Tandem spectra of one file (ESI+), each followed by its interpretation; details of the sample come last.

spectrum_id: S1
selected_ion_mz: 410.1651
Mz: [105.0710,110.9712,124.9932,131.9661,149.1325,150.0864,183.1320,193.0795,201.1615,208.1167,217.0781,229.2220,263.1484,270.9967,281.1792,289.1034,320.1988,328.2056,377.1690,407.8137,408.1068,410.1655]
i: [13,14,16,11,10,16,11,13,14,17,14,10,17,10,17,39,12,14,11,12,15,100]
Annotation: Fragments with one fitting formula: 149.1325 C11H17+, 105.0710 C8H9+. Eluted at 5.7 min.

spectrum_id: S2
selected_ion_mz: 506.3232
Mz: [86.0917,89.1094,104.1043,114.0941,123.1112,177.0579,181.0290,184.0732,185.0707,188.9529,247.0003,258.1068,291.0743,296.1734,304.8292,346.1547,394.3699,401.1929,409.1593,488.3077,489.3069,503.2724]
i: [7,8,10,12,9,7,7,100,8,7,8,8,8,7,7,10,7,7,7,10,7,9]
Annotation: Likely formula C25H48NO7P ([M+H]+, ion C25H49NO7P+). Class: Glycerophospholipids. Eluted at 6.3 min.
Fragment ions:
184.0732 C5H15NO4P+

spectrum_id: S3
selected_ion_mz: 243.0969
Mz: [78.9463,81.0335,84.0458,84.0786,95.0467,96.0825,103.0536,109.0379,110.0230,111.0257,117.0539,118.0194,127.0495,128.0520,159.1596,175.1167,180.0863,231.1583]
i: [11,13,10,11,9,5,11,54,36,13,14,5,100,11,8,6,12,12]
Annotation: Likely 5-Methyl-3-deoxyuridine, Cc1cn(C2OC(CO)CC2O)c(=O)[nH]c1=O or a close isomer (C10H14N2O5, [M+H]+). Class: Pyrimidine nucleosides. Eluted at 1.0 min.
Fragment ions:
81.0335 C5H5O+
84.0458 C4H6NO+
103.0536 C8H7+
110.0230 C5H4NO2+
117.0539 C5H9O3+
127.0495 C5H7N2O2+
Structure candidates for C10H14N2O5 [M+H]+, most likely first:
Thymidine, Cc1cn(C2CC(O)C(CO)O2)c(=O)[nH]c1=O, p=30%
Cc1cn(C2CCOC(CO)O2)c(=O)[nH]c1=O, p=12%
5-Methyl-3-deoxyuridine, Cc1cn(C2OC(CO)CC2O)c(=O)[nH]c1=O, p=6%
Cc1cn(C2OCC(O)C2CO)c(=O)nc1O, p=4%
COC1CC(O)C(n2cc(C)c(=O)[nH]c2=O)O1, p=3%
not listed, p=45%

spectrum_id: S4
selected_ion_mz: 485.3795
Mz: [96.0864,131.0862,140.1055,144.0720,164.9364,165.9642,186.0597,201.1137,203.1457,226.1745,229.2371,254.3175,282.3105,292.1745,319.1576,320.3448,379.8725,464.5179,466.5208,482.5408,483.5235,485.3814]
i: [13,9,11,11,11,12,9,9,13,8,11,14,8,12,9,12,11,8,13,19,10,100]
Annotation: Fragments with one fitting formula: 131.0862 C10H11+. Eluted at 9.3 min.

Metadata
Organism listed for the study: Homo sapiens
Instrument: maXis
Preparation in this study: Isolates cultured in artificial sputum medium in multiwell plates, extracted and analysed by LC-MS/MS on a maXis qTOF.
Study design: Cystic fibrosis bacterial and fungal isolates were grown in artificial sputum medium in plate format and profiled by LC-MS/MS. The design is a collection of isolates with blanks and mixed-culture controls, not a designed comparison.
Medium: artificial sputum medium
Material: culture
Title: CF Strains ASM Media
